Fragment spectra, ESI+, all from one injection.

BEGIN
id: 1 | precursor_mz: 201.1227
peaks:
mass=86.069;height=3
mass=114.092;height=8 = C6H12NO+
mass=132.087;height=2
mass=155.061;height=3
mass=155.081;height=5 = C7H11N2O2+
mass=155.116;height=3 = C8H15N2O+
mass=159.108;height=3
mass=172.115;height=5
mass=173.130;height=15 = C8H17N2O2+
mass=174.124;height=2
mass=175.114;height=2
mass=183.105;height=3
mass=185.093;height=2 = C8H13N2O3+
mass=201.124;height=100 = C9H17N2O3+ (precursor)
END
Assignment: C9H17N2O3+; most likely C9H16N2O3 as [M+H]+. No structure assigned. Class: Carboxylic acids and derivatives. This scan alone may not settle the call. Estimated probability 0.89. Eluted at 1.3 min.
Chance of each structure for C9H16N2O3 [M+H]+: CC(C)CC1N=C(O)C(CO)N=C1O: 0.26 | Cyclo-(Ile-Ser), CCC(C)C1NC(=O)C(CO)NC1=O: 0.12 | 1,3-diethyl-6-(hydroxymethyl)piperazine-2,5-dione, CCC1NC(=O)C(CO)N(CC)C1=O: 0.05 | none of these: 0.57

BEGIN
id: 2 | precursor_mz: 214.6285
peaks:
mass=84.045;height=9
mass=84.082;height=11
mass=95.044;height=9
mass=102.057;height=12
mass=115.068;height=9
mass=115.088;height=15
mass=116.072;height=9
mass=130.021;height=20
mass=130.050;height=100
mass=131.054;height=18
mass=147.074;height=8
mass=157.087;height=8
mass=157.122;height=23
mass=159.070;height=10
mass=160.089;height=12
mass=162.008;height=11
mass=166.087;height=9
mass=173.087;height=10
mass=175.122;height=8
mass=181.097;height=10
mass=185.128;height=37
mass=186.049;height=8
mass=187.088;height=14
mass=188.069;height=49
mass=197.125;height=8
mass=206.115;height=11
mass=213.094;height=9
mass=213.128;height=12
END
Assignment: Unassigned. Eluted at 1.4 min.

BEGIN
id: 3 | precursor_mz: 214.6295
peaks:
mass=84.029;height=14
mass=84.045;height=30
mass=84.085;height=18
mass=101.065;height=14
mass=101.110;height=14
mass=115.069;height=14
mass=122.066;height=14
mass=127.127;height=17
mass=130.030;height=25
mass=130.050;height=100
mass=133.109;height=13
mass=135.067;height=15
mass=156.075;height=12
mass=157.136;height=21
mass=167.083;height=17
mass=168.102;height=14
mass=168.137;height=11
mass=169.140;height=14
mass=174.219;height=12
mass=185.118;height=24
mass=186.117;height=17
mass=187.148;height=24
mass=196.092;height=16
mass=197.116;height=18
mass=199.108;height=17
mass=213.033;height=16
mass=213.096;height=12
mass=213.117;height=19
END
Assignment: No annotation. Eluted at 1.2 min.

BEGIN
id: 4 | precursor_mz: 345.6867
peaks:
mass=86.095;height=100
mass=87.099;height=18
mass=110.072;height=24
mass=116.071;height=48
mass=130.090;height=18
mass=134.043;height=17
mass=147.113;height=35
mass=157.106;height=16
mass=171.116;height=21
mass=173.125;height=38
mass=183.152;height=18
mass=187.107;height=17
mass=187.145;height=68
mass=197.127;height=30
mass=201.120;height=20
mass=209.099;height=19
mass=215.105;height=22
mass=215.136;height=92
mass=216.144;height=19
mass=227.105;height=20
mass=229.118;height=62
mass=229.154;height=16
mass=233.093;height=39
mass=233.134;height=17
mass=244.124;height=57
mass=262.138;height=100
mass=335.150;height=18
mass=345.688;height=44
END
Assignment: Fragments with one fitting formula: 116.071 C5H10NO2+, 86.095 C5H12N+. Commonly read as 86.095 (leucine or isoleucine immonium), though other structures fit. Eluted at 1.4 min.

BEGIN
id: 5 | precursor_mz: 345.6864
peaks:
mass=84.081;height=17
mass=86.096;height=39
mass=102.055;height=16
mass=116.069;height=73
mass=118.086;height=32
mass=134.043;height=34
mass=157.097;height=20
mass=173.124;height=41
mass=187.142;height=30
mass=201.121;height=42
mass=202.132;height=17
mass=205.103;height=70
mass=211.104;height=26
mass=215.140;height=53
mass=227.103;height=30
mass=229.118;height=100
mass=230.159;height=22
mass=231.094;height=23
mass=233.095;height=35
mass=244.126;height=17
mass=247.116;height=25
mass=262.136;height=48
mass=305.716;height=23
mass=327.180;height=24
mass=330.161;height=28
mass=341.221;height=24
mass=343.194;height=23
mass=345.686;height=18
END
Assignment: Fragments with one fitting formula: 118.086 C5H12NO2+, 116.069 C5H10NO2+, 102.055 C4H8NO2+, 86.096 C5H12N+, 84.081 C5H10N+. Commonly read as 86.096 (leucine or isoleucine immonium), 84.081 (lysine or pipecolate immonium), though other structures fit. Eluted at 1.2 min.

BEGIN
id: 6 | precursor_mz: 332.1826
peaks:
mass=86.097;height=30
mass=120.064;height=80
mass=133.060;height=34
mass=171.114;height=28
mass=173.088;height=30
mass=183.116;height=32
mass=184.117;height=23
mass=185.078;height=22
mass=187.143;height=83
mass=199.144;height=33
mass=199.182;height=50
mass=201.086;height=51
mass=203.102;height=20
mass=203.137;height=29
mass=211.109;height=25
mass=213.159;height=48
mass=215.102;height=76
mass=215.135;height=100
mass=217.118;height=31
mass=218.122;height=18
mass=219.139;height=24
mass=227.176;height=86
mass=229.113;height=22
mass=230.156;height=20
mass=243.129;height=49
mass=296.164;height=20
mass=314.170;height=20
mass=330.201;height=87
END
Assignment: Losses from the precursor: 2 H2O to 296.164. Fragments with one fitting formula: 120.064 C4H10NO3+, 86.097 C5H12N+. Commonly read as 86.097 (leucine or isoleucine immonium), though other structures fit. Eluted at 1.3 min.

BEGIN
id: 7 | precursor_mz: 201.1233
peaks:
mass=88.041;height=3
mass=120.062;height=2
mass=126.090;height=4 = C7H12NO+
mass=128.080;height=3
mass=132.104;height=3
mass=154.896;height=2
mass=155.079;height=5
mass=157.141;height=3
mass=173.128;height=36 = C8H17N2O2+
mass=173.990;height=3
mass=174.063;height=4
mass=183.117;height=6
mass=184.059;height=2
mass=201.122;height=100 = C9H17N2O3+ (precursor)
END
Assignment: C9H17N2O3+; most likely C9H16N2O3 as [M+H]+. No structure assigned. Class: Carboxylic acids and derivatives. This scan alone may not settle the call. Estimated probability 0.92. Eluted at 1.3 min.
Chance of each structure for C9H16N2O3 [M+H]+: CC(C)CC1N=C(O)C(CO)N=C1O: 0.29 | Cyclo-(Ile-Ser), CCC(C)C1NC(=O)C(CO)NC1=O: 0.14 | 1,3-diethyl-6-(hydroxymethyl)piperazine-2,5-dione, CCC1NC(=O)C(CO)N(CC)C1=O: 0.05 | none of these: 0.52

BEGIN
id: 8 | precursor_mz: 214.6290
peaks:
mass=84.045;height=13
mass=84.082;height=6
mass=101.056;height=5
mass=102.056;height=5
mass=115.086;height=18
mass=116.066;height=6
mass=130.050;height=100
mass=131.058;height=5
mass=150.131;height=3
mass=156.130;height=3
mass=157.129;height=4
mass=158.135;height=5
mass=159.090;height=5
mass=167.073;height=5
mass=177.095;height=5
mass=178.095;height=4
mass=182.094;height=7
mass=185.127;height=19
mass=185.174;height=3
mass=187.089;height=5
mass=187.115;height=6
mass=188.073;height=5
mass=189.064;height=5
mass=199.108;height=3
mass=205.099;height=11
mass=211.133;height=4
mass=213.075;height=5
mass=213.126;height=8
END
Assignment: Unknown. Eluted at 1.3 min.

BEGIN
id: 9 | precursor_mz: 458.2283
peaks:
mass=116.070;height=6 = C5H10NO2+
mass=147.077;height=6 = C5H11N2O3+
mass=183.112;height=8 = C9H15N2O2+
mass=185.165;height=4 = C10H21N2O+
mass=187.115;height=4
mass=201.123;height=8 = C9H17N2O3+
mass=211.109;height=21
mass=212.111;height=3
mass=213.063;height=3
mass=213.087;height=6 = C9H13N2O4+
mass=215.139;height=19 = C10H19N2O3+
mass=225.154;height=4
mass=228.135;height=28 = C10H18N3O3+
mass=229.081;height=3
mass=229.120;height=29
mass=229.156;height=32 = C11H21N2O3+
mass=230.064;height=3
mass=230.113;height=100 = C9H16N3O4+
mass=231.116;height=9
mass=232.128;height=3
mass=244.128;height=66 = C10H18N3O4+
mass=245.104;height=5
mass=245.131;height=11
mass=249.110;height=4
mass=439.252;height=3
mass=456.205;height=5
mass=456.278;height=13
mass=458.229;height=12 = C19H32N5O8+ (precursor)
END
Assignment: C19H32N5O8+; most likely C19H31N5O8 as [M+H]+. No structure assigned. Estimated probability 0.77. Eluted at 1.3 min.
Chance of each structure for C19H31N5O8 [M+H]+: CC(C)C(NC(=O)C(N)CCC(=O)O)C(=O)N1CCCC1C(=O)NC(CC(N)=O)C(=O)O (in silico): 0.16 | none of these: 0.84

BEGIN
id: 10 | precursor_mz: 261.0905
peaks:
mass=86.096;height=23 = C5H12N+
mass=120.062;height=8
mass=129.104;height=30
mass=130.084;height=8
mass=132.104;height=13
mass=133.031;height=11 = C5H9O2S+
mass=147.077;height=11 = C5H11N2O3+
mass=147.108;height=11
mass=150.059;height=44 = C5H12NO2S+
mass=157.101;height=8
mass=157.134;height=71 = C8H17N2O+
mass=166.062;height=9
mass=167.080;height=73 = C8H11N2O2+
mass=185.087;height=8
mass=185.126;height=45
mass=195.078;height=31
mass=195.109;height=9
mass=213.086;height=33 = C9H13N2O4+
mass=215.082;height=22 = C9H15N2O2S+
mass=226.154;height=11
mass=227.118;height=11
mass=231.118;height=10
mass=243.077;height=24 = C10H15N2O3S+
mass=243.128;height=11
mass=244.128;height=10
mass=244.167;height=83
mass=245.085;height=20
mass=261.093;height=100 = C10H17N2O4S+ (precursor)
END
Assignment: C10H17N2O4S+; most likely C10H16N2O4S as [M+H]+. No structure assigned. Estimated probability 0.82. Eluted at 1.2 min.

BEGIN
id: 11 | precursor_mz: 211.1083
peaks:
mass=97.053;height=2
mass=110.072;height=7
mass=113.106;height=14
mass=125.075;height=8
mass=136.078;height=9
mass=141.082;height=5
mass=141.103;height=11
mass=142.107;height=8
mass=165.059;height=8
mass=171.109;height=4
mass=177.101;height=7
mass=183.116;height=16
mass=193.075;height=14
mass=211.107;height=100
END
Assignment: Best ion formula, uncertain: C10H15N2O3+. This scan alone may not settle the call. Eluted at 1.3 min.

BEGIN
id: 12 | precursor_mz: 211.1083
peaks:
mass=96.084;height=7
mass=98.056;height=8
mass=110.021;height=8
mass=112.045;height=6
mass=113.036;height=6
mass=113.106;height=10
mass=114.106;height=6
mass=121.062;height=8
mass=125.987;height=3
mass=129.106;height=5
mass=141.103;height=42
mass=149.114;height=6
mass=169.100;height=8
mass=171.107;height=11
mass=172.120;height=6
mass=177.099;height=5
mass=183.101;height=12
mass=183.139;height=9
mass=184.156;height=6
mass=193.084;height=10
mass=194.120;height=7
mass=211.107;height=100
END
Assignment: Best ion formula, uncertain: C10H15N2O3+. This scan alone may not settle the call. Eluted at 1.3 min.

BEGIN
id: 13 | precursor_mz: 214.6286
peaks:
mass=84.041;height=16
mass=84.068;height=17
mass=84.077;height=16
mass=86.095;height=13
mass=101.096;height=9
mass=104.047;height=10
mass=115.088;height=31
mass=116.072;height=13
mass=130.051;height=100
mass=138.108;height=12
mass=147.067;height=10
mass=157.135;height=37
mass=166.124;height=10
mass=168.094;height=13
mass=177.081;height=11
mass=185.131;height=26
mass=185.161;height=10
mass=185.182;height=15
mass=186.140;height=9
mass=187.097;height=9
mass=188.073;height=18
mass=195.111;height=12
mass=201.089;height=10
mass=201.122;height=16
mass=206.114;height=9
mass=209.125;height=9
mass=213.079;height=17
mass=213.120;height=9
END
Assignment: Not annotated. Eluted at 1.4 min.

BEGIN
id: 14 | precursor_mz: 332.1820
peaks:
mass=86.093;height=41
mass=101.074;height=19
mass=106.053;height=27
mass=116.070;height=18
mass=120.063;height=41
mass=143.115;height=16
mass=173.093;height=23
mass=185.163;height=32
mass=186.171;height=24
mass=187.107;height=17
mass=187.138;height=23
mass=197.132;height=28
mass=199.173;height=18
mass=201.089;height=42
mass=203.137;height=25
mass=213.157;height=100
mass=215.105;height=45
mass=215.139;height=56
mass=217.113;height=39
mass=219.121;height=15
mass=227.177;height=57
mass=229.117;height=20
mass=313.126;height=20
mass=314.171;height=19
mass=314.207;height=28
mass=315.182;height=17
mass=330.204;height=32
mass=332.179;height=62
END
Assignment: Losses from the precursor: H2O to 314.171. Fragments with one fitting formula: 116.070 C5H10NO2+. Eluted at 1.3 min.

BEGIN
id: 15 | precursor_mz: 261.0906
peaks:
mass=86.099;height=16
mass=120.081;height=14 = C8H10N+
mass=126.046;height=7
mass=129.095;height=9
mass=130.108;height=7
mass=132.104;height=13
mass=150.062;height=16
mass=157.133;height=47 = C8H17N2O+
mass=167.082;height=100 = C8H11N2O2+
mass=168.082;height=11
mass=185.127;height=41 = C9H17N2O2+
mass=188.070;height=17
mass=195.076;height=63 = C9H11N2O3+
mass=205.095;height=16
mass=213.089;height=32
mass=214.087;height=20
mass=215.083;height=34 = C9H15N2O2S+
mass=216.115;height=6
mass=217.074;height=7
mass=241.119;height=8
mass=243.050;height=7
mass=243.084;height=17
mass=243.144;height=6
mass=244.105;height=9
mass=244.160;height=37
mass=245.099;height=7
mass=253.130;height=10
mass=261.091;height=58 = C10H17N2O4S+ (precursor)
END
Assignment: Best ion formula, uncertain: C10H17N2O4S+. Estimated probability 0.67. Eluted at 1.4 min.
Chance of each structure for C10H16N2O4S [M+H]+: PyroGlu-Met, CSCCC(NC(=O)C1CCC(=O)N1)C(=O)O: 0.18 | none of these: 0.82

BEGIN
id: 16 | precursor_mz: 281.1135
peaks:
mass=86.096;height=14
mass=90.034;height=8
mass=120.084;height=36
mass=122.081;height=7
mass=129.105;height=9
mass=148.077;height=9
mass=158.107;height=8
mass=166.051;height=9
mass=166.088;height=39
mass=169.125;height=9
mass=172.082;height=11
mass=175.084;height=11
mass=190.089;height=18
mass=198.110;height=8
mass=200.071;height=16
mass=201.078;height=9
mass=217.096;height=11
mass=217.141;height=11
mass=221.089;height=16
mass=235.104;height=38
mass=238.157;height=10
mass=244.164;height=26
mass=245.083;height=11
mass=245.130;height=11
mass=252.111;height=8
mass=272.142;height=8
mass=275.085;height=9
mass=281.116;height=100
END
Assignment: Best ion formula, uncertain: C13H17N2O5+. Eluted at 1.3 min.

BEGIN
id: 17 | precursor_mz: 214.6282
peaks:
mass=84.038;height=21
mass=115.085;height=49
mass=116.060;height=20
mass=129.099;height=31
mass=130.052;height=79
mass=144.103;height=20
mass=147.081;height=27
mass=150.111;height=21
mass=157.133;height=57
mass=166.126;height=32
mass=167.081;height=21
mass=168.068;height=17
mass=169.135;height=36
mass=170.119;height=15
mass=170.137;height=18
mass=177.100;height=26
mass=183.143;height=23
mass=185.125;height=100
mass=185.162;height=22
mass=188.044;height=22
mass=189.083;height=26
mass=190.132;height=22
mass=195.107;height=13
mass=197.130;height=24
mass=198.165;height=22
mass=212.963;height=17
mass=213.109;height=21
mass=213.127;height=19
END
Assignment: Unassigned. Eluted at 1.2 min.

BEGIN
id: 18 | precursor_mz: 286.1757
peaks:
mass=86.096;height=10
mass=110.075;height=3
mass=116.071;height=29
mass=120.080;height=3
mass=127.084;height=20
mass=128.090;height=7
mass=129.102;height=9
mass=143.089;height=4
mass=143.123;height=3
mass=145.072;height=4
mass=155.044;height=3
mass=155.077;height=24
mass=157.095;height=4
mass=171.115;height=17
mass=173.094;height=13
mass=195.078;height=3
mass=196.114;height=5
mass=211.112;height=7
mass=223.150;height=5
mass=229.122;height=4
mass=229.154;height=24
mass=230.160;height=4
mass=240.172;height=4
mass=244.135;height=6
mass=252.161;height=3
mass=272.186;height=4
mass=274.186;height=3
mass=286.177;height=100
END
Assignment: C13H24N3O4+; most likely C13H23N3O4 as [M+H]+. No structure assigned. Eluted at 1.4 min.

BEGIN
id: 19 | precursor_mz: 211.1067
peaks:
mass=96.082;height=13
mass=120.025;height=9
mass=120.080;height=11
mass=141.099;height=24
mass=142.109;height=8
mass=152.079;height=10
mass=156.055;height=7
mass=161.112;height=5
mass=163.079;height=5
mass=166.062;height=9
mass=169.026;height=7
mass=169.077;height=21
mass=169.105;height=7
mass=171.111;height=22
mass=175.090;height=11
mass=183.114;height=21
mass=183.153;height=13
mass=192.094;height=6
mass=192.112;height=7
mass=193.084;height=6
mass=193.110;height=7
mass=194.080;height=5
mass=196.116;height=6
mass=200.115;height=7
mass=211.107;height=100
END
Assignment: Best ion formula, uncertain: C10H15N2O3+. This scan alone may not settle the call. Eluted at 1.3 min.

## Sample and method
Organism: Staphylococcus succinus
Acquired on: maXis
Preparation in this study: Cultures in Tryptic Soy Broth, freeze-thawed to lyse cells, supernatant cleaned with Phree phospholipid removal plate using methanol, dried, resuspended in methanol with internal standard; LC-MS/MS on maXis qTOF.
Setting: healthy human skin isolate
Extract: methanol
Medium: Tryptic Soy Broth
Material: bacterial culture supernatant extract
Study: Staphylococcus healthy skin isolates
